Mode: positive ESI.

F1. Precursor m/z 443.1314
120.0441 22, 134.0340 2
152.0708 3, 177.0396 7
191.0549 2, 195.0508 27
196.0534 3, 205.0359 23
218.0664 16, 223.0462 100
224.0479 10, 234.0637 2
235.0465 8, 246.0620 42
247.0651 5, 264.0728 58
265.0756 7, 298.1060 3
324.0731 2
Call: [M+H]+ of C19H18N6O7, probably Terrelumamide B, COC(=O)c1ccccc1NC(=O)C(CO)NC(=O)c1cnc2c(n1)c(=O)[nH]c(=O)n2C. Class: Pteridines and derivatives. It comes off at 3.4 min.
Peaks: 120.0441: C7H6NO+; 195.0508: C7H7N4O3+; 205.0359: C8H5N4O3+ (piece *C(=O)c1cnc2c(n1)c(=O)[nH]c(=O)n2C); 223.0462: C8H7N4O4+; 235.0465: C9H7N4O4+; 246.0620: C10H8N5O3+ (loss of C9H11NO4); 264.0728: C10H10N5O4+ (piece *C(CO)NC(=O)c1cnc2c(n1)c(=O)[nH]c(=O)n2C)
Possible structures for C19H18N6O7 [M+H]+ (probability): Terrelumamide B, COC(=O)c1ccccc1NC(=O)C(CO)NC(=O)c1cnc2c(n1)c(=O)[nH]c(=O)n2C 71%; other 29%

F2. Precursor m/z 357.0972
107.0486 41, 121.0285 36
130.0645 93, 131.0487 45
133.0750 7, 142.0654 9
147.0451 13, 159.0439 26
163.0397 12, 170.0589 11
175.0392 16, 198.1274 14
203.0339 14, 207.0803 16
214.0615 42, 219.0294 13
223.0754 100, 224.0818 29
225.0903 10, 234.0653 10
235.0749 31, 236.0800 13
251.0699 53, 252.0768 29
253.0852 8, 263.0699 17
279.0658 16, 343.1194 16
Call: [M+H]+ of C19H16O7; a weak lead is Butyrolactone II, COC(=O)C1(Cc2ccc(O)cc2)OC(=O)C(O)=C1c1ccc(O)cc1 or something close to it. It comes off at 3.6 min.
Peaks: 107.0486: C7H7O+; 121.0285: C7H5O2+; 131.0487: C9H7O+; 159.0439: C10H7O2+ (loss of C9H10O5); 175.0392: C10H7O3+ (loss of C9H10O4); 203.0339: C11H7O4+ (loss of C8H10O3); 207.0803: C15H11O+ (loss of C4H6O6); 214.0615: C13H10O3+•; 223.0754: C15H11O2+ (loss of C4H6O5); 224.0818: C15H12O2+•; 225.0903: C15H13O2+ (loss of C4H4O5); 235.0749: C16H11O2+ (loss of C3H6O5); 251.0699: C16H11O3+ (loss of C3H6O4); 252.0768: C16H12O3+•; 253.0852: C16H13O3+ (loss of C3H4O4); 263.0699: C17H11O3+ (loss of C2H6O4)
Possible structures for C19H16O7 [M+H]+ (probability): Butyrolactone II, COC(=O)C1(Cc2ccc(O)cc2)OC(=O)C(O)=C1c1ccc(O)cc1 38%; other 62%

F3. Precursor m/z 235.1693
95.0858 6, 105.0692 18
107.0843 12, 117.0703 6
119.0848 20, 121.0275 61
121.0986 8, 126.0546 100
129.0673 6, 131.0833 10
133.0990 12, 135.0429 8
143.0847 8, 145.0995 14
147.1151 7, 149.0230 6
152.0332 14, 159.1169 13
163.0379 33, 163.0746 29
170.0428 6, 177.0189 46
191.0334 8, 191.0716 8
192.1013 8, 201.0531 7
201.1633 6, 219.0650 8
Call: Tentative composition C15H23O2+. Some main peaks are unassigned, so the spectrum may be mixed. It comes off at 3.2 min.

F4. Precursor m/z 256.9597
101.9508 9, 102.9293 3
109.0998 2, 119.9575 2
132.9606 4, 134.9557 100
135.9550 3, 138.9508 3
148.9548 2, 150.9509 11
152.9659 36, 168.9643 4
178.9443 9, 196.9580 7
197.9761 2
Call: Likely inorganic or metal-containing ion. It comes off at 0.3 min.

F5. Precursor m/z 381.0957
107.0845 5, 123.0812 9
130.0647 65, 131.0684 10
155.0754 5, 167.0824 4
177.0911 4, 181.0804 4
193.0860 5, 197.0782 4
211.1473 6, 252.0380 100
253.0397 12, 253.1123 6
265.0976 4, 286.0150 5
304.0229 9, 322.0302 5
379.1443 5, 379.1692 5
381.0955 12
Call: [M+Na]+ of C20H14N4O3, probably oxoglyantrypine, O=C1NC(=O)C(Cc2c[nH]c3ccccc23)n2c1nc1ccccc1c2=O. It comes off at 3.7 min.
Peaks: 130.0647: C9H8N+ indolylmethyl (quinolinium); 252.0380: C11H7N3NaO3+ (loss of C9H7N); 381.0955: C20H14N4NaO3+ precursor
Possible structures for C20H14N4O3 [M+Na]+ (probability): oxoglyantrypine, O=C1NC(=O)C(Cc2c[nH]c3ccccc23)n2c1nc1ccccc1c2=O 76%; other 24%

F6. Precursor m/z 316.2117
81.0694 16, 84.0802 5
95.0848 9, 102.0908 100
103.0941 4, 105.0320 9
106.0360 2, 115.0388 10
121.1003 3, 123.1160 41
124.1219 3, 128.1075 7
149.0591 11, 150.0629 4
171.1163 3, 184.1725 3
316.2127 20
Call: Likely formula C16H29NO5 ([M+H]+, ion C16H30NO5+). Class: Fatty Acyls. It comes off at 2.2 min.
Peaks: 81.0694: C6H9+; 84.0802: C5H10N+; 95.0848: C7H11+; 102.0908: C5H12NO+; 115.0388: C5H7O3+; 123.1160: C9H15+ (loss of C7H15NO5); 128.1075: C7H14NO+ (loss of C9H16O4); 149.0591: C9H9O2+ (loss of C7H21NO3); 316.2127: C16H30NO5+ precursor
Possible structures for C16H29NO5 [M+H]+ (probability): COC(=O)CCC(=O)OCCN1C(C)(C)CC(O)CC1(C)C 11%; CC1(C)CC(OC(=O)CCCC(=O)O)CC(C)(C)N1CCO (in silico) 3%; COC(=O)CCC(=O)OC1CC(C)(C)N(CCO)C(C)(C)C1 (in silico) 3%; other 83%

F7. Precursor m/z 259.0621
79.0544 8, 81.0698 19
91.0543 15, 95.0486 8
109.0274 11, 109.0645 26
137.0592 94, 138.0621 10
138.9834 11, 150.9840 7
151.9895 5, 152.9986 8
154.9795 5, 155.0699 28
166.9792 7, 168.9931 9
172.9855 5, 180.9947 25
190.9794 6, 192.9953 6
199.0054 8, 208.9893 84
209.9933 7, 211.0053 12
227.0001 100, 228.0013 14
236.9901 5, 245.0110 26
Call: Likely iron adduct ion: FeC10H19O4+. It comes off at 0.8 min.

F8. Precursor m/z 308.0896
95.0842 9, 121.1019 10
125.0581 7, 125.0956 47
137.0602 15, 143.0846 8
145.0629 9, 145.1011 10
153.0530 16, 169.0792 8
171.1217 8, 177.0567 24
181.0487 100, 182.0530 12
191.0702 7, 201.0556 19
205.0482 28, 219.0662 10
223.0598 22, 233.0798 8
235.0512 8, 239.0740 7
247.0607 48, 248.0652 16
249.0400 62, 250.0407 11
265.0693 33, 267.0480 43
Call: Tentative composition C16H15NNaO4+. It comes off at 3.3 min.
Peaks: 137.0602: C8H9O2+ (loss of C8H6NNaO2); 143.0846: C11H11+ (loss of C5H4NNaO4); 145.0629: C8H10NaO+ (loss of C8H5NO3); 145.1011: C11H13+ (loss of C5H2NNaO4); 177.0567: C13H7N+•; 181.0487: C9H9O4+ (loss of C7H6NNa); 191.0702: C11H11O3+ (loss of C5H4NNaO); 205.0482: C11H9O4+ (loss of C5H6NNa); 223.0598: C12H10NNaO2+•; 233.0798: C13H13O4+ (loss of C3H2NNa); 247.0607: C14H10NNaO2+•; 249.0400: C13H8NNaO3+•

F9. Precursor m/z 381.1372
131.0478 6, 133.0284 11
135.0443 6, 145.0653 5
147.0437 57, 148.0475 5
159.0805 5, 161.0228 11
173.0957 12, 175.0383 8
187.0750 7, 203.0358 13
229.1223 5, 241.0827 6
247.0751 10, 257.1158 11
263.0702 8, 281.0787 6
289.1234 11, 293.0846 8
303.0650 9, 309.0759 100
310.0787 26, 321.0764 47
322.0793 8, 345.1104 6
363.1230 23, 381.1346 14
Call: Likely calcium adduct ion: CaC15H30O6Cl+. It comes off at 3.9 min.

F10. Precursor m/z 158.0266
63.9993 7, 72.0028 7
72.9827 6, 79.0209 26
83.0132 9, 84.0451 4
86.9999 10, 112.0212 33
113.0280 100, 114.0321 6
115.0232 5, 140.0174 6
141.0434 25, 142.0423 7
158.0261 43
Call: Ion formula C6H8NO2S+; adduct and structure open. A better scan would help confirm this. It comes off at 0.6 min.

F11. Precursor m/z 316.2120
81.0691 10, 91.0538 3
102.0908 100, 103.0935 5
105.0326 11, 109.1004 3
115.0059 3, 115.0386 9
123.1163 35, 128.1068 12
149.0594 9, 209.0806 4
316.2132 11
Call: Likely formula C16H29NO5 ([M+H]+, ion C16H30NO5+). Class: Fatty Acyls. It comes off at 2.2 min.
Peaks: 81.0691: C6H9+; 102.0908: C5H12NO+; 105.0326: C7H5O+; 115.0386: C5H7O3+; 123.1163: C9H15+ (loss of C7H15NO5); 128.1068: C7H14NO+ (loss of C9H16O4); 149.0594: C9H9O2+ (loss of C7H21NO3); 316.2132: C16H30NO5+ precursor
Possible structures for C16H29NO5 [M+H]+ (probability): COC(=O)CCC(=O)OCCN1C(C)(C)CC(O)CC1(C)C 11%; CC1(C)CC(OC(=O)CCCC(=O)O)CC(C)(C)N1CCO (in silico) 3%; COC(=O)CCC(=O)OC1CC(C)(C)N(CCO)C(C)(C)C1 (in silico) 3%; other 83%

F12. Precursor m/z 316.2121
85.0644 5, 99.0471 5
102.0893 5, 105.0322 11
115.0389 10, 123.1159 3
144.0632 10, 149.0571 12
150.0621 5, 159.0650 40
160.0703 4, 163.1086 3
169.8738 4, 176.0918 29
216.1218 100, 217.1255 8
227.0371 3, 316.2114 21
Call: [M+H]+ of C16H29NO5; best candidate, uncertain: COC(=O)CCC(=O)OCCN1C(C)(C)CC(O)CC1(C)C. It comes off at 1.3 min.
Peaks: 85.0644: C5H9O+; 115.0389: C5H7O3+; 159.0650: C7H11O4+ (loss of C9H19NO); 176.0918: C7H14NO4+ (loss of C9H16O); 216.1218: C10H18NO4+ (loss of C6H12O); 316.2114: C16H30NO5+ precursor
Possible structures for C16H29NO5 [M+H]+ (probability): COC(=O)CCC(=O)OCCN1C(C)(C)CC(O)CC1(C)C 50%; C=C(CC(=O)OC)OOCCN1C(C)(C)CC(O)CC1(C)C 6%; COC(=O)CCC(=O)OCCN1C(C)(C)CCC(O)C1(C)C 3%; other 41%

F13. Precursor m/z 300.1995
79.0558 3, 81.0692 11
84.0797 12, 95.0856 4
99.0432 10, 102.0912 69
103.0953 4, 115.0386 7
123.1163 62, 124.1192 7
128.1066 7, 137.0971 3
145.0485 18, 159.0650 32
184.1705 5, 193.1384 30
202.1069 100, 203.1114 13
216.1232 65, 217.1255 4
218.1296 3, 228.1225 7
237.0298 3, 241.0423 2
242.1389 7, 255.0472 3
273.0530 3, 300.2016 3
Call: Likely magnesium adduct ion: MgC12H31NO4Na+. It comes off at 2.6 min.

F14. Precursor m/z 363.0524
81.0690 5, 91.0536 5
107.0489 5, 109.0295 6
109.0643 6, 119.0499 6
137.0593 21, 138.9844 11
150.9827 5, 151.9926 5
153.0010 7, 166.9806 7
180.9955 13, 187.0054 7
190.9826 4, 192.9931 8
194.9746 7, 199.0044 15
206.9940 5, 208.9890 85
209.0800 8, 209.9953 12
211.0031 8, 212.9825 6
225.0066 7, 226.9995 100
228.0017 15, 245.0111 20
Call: Small ions: 109.0643 C7H9O+, 107.0489 C7H7O+. Formula: undetermined. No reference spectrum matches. It comes off at 0.8 min.

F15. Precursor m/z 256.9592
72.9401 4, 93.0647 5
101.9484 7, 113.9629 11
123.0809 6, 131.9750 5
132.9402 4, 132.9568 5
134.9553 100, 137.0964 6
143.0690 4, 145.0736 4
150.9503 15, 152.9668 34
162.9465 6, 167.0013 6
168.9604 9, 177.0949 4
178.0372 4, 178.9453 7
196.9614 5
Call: Likely inorganic or metal-containing ion. It comes off at 0.3 min.

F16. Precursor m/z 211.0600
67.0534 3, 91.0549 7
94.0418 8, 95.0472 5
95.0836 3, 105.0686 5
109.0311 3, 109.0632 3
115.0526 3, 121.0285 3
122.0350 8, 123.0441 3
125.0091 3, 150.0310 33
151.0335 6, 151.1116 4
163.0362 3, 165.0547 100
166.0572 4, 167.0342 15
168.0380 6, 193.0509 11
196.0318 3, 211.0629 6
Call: Likely formula C10H10O5 ([M+H]+, ion C10H11O5+). Class: Benzene and substituted derivatives. A better scan would help confirm this. It comes off at 2.7 min.
Peaks: 91.0549: C7H7+ (loss of C3H4O5); 150.0310: C8H6O3+•; 165.0547: C9H9O3+ (loss of CH2O2); 167.0342: C8H7O4+ (loss of C2H4O)

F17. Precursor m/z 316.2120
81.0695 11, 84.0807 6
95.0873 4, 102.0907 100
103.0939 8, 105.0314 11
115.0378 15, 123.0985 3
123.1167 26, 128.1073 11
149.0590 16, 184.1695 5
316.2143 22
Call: Likely formula C16H29NO5 ([M+H]+, ion C16H30NO5+). Class: Fatty Acyls. It comes off at 2.3 min.
Peaks: 81.0695: C6H9+; 84.0807: C5H10N+; 102.0907: C5H12NO+; 115.0378: C5H7O3+; 123.1167: C9H15+ (loss of C7H15NO5); 128.1073: C7H14NO+ (loss of C9H16O4); 149.0590: C9H9O2+ (loss of C7H21NO3); 184.1695: C11H22NO+ (loss of C5H8O4); 316.2143: C16H30NO5+ precursor
Possible structures for C16H29NO5 [M+H]+ (probability): COC(=O)CCC(=O)OCCN1C(C)(C)CC(O)CC1(C)C 11%; CC1(C)CC(OC(=O)CCCC(=O)O)CC(C)(C)N1CCO (in silico) 3%; COC(=O)CCC(=O)OC1CC(C)(C)N(CCO)C(C)(C)C1 (in silico) 3%; other 83%

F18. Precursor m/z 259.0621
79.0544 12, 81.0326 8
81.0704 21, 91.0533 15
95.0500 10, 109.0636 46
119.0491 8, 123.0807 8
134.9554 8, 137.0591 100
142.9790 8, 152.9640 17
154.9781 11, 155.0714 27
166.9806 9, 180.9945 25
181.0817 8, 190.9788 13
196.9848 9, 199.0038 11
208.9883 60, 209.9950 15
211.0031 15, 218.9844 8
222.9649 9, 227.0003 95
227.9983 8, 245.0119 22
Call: Likely iron adduct ion: FeC10H19O4+. It comes off at 0.9 min.

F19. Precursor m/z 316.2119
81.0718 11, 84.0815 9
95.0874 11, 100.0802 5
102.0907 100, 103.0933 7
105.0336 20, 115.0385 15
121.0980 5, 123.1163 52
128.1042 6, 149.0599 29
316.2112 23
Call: Likely formula C16H29NO5 ([M+H]+, ion C16H30NO5+). Class: Fatty Acyls. It comes off at 2.1 min.
Peaks: 84.0815: C5H10N+; 102.0907: C5H12NO+; 105.0336: C7H5O+; 115.0385: C5H7O3+; 123.1163: C9H15+ (loss of C7H15NO5); 149.0599: C9H9O2+ (loss of C7H21NO3); 316.2112: C16H30NO5+ precursor
Possible structures for C16H29NO5 [M+H]+ (probability): COC(=O)CCC(=O)OCCN1C(C)(C)CC(O)CC1(C)C 21%; COC(=O)CCC(=O)OC1CC(C)(C)N(CCO)C(C)(C)C1 (in silico) 6%; other 73%

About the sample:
Organism or sample type: Aspergillus fimeti
Acquired on: impact HD
Study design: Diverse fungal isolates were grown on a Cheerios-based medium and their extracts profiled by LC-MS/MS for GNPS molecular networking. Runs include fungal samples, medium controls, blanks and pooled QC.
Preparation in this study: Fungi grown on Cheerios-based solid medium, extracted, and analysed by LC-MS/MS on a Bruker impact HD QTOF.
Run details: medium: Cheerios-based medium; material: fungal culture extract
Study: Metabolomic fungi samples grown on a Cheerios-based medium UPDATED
